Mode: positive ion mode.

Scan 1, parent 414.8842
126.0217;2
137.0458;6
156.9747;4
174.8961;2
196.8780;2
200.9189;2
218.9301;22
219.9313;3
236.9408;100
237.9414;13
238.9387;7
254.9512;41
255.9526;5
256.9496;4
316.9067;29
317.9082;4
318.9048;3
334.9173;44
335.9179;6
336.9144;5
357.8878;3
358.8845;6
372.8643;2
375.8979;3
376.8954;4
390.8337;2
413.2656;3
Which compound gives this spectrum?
Reads as inorganic or metal-containing ion. Elutes at 19 s.

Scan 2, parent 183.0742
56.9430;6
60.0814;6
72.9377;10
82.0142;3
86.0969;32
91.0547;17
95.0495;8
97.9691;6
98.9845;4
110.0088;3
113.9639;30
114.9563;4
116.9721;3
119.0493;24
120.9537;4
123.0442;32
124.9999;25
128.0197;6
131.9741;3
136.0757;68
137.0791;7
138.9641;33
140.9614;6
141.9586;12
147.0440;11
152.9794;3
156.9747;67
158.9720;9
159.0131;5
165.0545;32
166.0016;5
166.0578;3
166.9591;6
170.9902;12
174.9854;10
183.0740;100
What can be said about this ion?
Reads as inorganic or metal-containing ion. This scan alone may not settle the call. Elutes at 17 s.

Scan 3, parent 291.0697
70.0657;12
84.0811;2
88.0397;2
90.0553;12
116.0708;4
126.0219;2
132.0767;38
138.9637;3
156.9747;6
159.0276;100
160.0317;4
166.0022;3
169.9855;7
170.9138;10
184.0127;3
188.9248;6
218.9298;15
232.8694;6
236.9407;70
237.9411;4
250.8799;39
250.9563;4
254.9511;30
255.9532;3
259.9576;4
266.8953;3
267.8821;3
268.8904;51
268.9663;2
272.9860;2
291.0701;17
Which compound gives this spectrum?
[M+Na]+ of C10H12N4O5, probably Inosine, O=c1nc[nH]c2c1ncn2C1OC(CO)C(O)C1O. Some main peaks are unassigned, so the spectrum may be mixed. Elutes at 18 s.

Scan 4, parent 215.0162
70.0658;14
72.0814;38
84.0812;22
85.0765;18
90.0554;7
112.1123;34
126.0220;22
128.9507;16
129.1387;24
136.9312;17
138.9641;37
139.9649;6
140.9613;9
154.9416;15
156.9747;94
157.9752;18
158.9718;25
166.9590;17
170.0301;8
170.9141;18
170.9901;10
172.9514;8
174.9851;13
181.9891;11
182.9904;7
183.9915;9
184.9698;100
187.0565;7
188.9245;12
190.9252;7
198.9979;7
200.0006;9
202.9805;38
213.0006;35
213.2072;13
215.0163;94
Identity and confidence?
Formula: undetermined. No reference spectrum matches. Elutes at 17 s.

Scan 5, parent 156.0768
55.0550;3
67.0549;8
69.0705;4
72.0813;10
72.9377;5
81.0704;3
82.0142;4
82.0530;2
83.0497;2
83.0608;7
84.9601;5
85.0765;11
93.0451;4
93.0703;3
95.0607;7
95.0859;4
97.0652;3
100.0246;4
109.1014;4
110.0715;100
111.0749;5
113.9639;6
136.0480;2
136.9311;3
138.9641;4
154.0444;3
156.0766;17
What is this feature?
[M+H]+ of C6H9N3O2, probably histidine, NC(Cc1c[nH]cn1)C(=O)O. Likely class: Carboxylic acids and derivatives. Elutes at 19 s.
Fragment ions: 156.0766 = C6H10N3O2+ precursor; 110.0715 = C5H8N3+ histidine immonium; 95.0607 = C5H7N2+ loss of CH3NO2; 93.0451 = C5H5N2+ loss of CH5NO2; 85.0765 = C4H9N2+ loss of C2HNO2; 83.0608 = C4H7N2+ (piece *Cc1c[nH]cn1); 72.0813 = C4H10N+ loss of C2N2O2; 69.0705 = C5H9+ loss of CHN3O2; 67.0549 = C5H7+ loss of CH3N3O2
Ranked candidates for C6H9N3O2 [M+H]+: 0.76 histidine, NC(Cc1c[nH]cn1)C(=O)O; 0.24 other

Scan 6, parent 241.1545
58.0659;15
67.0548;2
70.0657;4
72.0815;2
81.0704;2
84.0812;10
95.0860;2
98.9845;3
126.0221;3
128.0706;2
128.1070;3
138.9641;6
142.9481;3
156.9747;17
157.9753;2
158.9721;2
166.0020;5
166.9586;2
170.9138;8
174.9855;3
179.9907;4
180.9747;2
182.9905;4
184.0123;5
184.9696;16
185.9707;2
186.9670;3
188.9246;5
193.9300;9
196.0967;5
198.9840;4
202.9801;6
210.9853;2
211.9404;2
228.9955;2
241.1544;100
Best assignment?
Tentative composition C12H21N2O3+. This scan alone may not settle the call. Elutes at 18 s.

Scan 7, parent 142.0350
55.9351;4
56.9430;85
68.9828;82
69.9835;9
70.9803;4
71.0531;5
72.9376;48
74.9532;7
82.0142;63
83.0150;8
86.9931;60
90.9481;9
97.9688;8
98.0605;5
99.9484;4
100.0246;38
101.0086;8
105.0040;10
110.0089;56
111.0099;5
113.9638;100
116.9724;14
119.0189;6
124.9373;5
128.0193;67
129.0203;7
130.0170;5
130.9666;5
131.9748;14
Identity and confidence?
Reads as inorganic or metal-containing ion. This scan alone may not settle the call. Elutes at 16 s.

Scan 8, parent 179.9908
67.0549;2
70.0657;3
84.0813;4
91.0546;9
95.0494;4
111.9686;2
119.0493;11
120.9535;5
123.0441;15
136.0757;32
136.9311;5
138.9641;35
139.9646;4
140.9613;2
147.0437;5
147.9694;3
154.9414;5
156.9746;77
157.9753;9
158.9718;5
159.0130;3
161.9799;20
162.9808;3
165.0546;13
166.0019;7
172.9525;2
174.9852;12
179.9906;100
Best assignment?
Losses from the precursor: H2O to 161.9799. Formula: undetermined. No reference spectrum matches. Elutes at 17 s.

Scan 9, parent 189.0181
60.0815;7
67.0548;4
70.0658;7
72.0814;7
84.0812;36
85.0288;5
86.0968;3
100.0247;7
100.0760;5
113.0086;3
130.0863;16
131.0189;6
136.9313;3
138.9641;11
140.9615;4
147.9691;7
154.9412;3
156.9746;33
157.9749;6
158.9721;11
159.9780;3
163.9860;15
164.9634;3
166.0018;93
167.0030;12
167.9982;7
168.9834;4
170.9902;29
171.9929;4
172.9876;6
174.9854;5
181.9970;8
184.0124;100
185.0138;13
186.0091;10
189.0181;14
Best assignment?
Formula: undetermined. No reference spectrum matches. Elutes at 17 s.

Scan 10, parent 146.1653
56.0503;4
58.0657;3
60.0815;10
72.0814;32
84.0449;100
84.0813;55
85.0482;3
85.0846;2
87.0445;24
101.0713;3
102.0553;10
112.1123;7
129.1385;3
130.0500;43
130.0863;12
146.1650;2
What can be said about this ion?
Ion formula C7H20N3+; adduct and structure open. Some main peaks are unassigned, so the spectrum may be mixed. Elutes at 16 s.

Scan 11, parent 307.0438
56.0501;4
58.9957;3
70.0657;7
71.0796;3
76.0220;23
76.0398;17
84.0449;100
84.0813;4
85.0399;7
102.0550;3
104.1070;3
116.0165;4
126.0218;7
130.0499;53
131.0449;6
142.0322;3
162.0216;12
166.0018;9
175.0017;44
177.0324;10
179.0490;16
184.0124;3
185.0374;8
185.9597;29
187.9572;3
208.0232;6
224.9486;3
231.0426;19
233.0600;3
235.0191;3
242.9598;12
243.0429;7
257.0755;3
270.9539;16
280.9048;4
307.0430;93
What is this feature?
[M+K]+ of C10H12N4O5, probably Inosine, O=c1nc[nH]c2c1ncn2C1OC(CO)C(O)C1O. Likely class: Purine nucleosides. Another ion of the same compound would help confirm this. Elutes at 17 s.
Fragment ions: 307.0430 = C10H12KN4O5+ precursor; 177.0324 = C8H10KO2+ loss of C2H2N4O3; 175.0017 = C5H4KN4O+ loss of C5H8O4; 166.0018 = C4H5KN3O2+ loss of C6H7NO3; 131.0449 = C4H7N2O3+ loss of C6H5KN2O2; 130.0499 = C5H8NO3+ loss of C5H4KN3O2; 85.0399 = C3H5N2O+; 84.0449 = C4H6NO+; 76.0398 = C2H6NO2+; 70.0657 = C4H8N+; 56.0501 = C3H6N+

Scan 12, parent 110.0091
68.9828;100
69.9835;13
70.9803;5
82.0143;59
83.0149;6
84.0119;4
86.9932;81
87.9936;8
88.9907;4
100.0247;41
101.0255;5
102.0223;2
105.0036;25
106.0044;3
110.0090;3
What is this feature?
Probably not a sample metabolite as such: magnesium adduct ion, MgC3H4NO2+. Elutes at 15 s.

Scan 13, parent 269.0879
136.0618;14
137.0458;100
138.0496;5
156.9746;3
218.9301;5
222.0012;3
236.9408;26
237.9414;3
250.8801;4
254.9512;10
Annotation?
[M+H]+ of C10H12N4O5, probably Inosine, O=c1nc[nH]c2c1ncn2C1OC(CO)C(O)C1O. Likely class: Purine nucleosides. Elutes at 18 s.
Fragment ions: 137.0458 = C5H5N4O+ (piece *n1cnc2c(=O)nc[nH]c21); 136.0618 = C4H10NO4+ loss of C6H3N3O
Ranked candidates for C10H12N4O5 [M+H]+: 0.86 Inosine, O=c1nc[nH]c2c1ncn2C1OC(CO)C(O)C1O; 0.14 other

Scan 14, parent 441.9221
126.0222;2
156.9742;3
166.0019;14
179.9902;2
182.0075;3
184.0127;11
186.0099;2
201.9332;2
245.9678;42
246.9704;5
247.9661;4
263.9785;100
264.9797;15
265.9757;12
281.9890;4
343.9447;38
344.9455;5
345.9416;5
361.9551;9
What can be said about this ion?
Reads as inorganic or metal-containing ion. Elutes at 19 s.

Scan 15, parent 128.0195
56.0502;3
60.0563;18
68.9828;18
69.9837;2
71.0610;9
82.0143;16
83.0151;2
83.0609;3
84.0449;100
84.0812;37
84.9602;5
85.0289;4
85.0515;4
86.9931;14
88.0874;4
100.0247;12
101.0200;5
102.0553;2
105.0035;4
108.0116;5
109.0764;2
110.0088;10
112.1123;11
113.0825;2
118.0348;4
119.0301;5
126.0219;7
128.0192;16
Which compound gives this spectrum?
Losses from the precursor: CO to 100.0247, CH2O2 to 82.0143. Formula: undetermined. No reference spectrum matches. Elutes at 16 s.

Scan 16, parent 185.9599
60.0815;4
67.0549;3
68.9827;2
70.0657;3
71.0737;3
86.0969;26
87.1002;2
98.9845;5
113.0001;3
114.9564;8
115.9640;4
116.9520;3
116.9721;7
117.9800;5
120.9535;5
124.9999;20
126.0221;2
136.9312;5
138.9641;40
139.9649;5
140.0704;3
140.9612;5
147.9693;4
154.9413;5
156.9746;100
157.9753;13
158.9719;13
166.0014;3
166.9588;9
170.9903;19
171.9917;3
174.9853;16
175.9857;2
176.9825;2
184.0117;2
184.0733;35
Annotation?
Reads as inorganic or metal-containing ion. Elutes at 18 s.

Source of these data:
Organism or sample type: Mus musculus
Instrument: Q Exactive
Material: heart slices
Method: C8 column, positive mode, Q Exactive
Latitude and longitude as deposited: 35.19 N, 97.44 W
Extract: methanol-water (1:1)
Project: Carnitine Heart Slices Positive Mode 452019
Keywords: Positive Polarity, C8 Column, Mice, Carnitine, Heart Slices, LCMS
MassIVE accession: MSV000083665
